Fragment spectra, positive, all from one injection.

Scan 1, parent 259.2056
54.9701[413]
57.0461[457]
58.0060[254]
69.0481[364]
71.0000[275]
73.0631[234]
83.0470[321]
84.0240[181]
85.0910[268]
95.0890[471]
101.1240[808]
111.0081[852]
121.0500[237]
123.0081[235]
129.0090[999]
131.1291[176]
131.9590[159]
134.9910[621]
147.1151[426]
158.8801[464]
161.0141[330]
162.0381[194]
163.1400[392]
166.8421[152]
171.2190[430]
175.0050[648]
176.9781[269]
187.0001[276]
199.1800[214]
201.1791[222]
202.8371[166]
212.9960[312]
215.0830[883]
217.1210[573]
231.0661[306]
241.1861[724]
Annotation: Tentative composition C18H27O+. Much of the strong signal is not assigned to this ion. Elutes at 58.2 min.

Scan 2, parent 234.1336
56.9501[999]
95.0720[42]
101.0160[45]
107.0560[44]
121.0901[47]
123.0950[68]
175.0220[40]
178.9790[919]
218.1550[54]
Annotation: Tentative composition C10H20NO5+. This ion alone may not settle the call. Much of the strong signal is not assigned to this ion. Elutes at 58.2 min.

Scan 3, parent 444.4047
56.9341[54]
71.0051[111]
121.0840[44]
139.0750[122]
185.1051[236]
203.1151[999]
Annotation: Composition C26H54NO4+; not identified further. This scan alone may not settle the call. Elutes at 58.2 min.

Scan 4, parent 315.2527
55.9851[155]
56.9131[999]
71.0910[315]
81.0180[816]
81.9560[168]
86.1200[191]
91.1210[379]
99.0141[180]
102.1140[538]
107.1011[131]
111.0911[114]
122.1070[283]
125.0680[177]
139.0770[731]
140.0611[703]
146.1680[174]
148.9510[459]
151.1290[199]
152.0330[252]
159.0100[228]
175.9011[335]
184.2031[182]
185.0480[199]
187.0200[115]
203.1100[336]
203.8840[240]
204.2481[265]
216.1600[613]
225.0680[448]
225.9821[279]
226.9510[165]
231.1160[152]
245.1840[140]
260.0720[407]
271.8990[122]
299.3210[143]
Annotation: Tentative composition C18H35O4+. This scan alone may not settle the call. Much of the strong signal is not assigned to this ion. Elutes at 58.2 min.

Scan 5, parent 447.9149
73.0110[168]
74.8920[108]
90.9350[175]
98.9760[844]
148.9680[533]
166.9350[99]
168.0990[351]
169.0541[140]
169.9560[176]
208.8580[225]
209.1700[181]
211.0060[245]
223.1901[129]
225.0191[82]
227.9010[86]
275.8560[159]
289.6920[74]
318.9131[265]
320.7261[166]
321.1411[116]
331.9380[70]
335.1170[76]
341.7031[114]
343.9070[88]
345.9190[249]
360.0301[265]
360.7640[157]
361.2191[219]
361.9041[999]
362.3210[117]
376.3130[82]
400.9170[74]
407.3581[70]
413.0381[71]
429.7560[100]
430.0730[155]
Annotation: Likely inorganic or metal-containing ion. Elutes at 58.2 min.

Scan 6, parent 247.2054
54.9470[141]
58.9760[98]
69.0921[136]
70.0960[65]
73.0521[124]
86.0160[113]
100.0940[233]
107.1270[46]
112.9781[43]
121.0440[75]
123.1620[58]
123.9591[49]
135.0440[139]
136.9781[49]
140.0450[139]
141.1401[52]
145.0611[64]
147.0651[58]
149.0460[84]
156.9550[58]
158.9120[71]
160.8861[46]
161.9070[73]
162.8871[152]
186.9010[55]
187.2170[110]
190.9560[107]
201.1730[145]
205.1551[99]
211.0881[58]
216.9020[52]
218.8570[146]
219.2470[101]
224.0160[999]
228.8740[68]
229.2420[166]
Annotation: No confident match or formula. Elutes at 58.2 min.

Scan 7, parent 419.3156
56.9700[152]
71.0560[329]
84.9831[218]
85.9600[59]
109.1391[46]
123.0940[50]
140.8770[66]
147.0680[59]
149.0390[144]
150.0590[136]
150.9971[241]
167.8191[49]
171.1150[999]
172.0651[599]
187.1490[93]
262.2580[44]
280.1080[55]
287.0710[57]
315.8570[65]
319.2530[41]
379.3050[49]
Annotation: Tentative composition C26H43O4+. Much of the strong signal is not assigned to this ion. Elutes at 58.2 min.

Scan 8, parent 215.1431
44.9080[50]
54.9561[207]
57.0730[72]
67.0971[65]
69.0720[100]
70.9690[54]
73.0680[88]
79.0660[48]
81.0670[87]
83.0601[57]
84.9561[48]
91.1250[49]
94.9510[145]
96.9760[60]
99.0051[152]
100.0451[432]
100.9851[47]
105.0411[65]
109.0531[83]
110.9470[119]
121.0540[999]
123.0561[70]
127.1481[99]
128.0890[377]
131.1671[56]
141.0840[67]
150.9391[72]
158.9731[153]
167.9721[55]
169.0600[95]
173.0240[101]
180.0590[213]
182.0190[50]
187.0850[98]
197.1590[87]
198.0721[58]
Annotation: No confident match or formula. Elutes at 58.2 min.

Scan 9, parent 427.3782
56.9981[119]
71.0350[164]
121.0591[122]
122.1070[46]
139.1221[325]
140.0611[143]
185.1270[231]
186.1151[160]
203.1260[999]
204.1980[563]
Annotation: Composition C26H51O4+; not identified further. This scan alone may not settle the call. Elutes at 58.2 min.

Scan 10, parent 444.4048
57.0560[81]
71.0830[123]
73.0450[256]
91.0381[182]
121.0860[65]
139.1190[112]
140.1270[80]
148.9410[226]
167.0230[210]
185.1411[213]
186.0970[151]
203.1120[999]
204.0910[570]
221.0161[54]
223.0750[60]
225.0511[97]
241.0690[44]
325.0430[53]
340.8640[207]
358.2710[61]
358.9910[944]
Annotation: Tentative composition C26H54NO4+. Much of the strong signal is not assigned to this ion. Elutes at 58.2 min.

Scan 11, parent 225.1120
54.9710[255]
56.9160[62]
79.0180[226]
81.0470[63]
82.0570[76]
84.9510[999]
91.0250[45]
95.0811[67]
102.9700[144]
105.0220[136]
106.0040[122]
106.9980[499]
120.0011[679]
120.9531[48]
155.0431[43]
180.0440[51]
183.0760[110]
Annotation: Composition C12H17O4+; not identified further. This scan alone may not settle the call. Much of the strong signal is not assigned to this ion. Elutes at 58.2 min.

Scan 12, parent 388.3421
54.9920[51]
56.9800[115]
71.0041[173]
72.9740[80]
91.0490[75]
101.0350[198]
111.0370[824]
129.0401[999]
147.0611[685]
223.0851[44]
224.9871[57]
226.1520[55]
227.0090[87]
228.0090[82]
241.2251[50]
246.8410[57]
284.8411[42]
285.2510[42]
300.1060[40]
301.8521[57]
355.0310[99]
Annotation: Tentative composition C22H46NO4+. This scan alone may not settle the call. Much of the strong signal is not assigned to this ion. Elutes at 58.2 min.

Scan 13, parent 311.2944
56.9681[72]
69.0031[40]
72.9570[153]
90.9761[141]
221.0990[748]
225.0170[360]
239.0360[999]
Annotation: Tentative composition C20H39O2+. Much of the strong signal is not assigned to this ion. Elutes at 58.2 min.

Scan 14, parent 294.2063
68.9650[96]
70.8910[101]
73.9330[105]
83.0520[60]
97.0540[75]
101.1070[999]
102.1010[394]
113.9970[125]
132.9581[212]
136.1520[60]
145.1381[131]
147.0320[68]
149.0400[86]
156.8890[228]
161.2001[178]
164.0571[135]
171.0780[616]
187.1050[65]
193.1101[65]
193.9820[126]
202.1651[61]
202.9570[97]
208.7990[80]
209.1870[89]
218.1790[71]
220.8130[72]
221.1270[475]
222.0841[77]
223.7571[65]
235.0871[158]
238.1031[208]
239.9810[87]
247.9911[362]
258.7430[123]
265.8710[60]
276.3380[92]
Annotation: Tentative composition C17H28NO3+. Much of the strong signal is not assigned to this ion. Elutes at 58.2 min.

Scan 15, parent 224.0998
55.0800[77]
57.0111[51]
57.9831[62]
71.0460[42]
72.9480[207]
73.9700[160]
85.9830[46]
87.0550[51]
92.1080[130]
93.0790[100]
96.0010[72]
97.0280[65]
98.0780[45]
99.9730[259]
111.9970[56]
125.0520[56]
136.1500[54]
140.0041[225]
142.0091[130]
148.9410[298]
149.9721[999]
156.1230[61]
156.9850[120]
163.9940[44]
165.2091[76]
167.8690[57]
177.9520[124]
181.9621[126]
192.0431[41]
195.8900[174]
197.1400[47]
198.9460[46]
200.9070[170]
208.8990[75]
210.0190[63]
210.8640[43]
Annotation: No confident match or formula. Elutes at 58.2 min.

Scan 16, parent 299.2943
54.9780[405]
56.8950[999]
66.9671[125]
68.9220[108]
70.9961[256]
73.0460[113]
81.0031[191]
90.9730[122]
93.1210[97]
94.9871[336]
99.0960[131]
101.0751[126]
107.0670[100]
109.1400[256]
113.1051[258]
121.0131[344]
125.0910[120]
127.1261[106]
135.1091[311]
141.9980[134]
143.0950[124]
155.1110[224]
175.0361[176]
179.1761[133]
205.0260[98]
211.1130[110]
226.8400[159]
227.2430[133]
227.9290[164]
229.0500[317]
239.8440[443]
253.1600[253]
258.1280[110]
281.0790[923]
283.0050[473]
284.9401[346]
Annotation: Tentative composition C19H39O2+. Elutes at 58.2 min.

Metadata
Source: Homo sapiens
MS platform: Orbitrap Eclipse
Material: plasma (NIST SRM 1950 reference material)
Method: MS/MS in quadrupole linear ion trap
Dataset: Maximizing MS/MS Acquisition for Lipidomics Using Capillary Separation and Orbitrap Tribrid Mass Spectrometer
Tags: lipidomics, nanoLC, tribrid instrument
MassIVE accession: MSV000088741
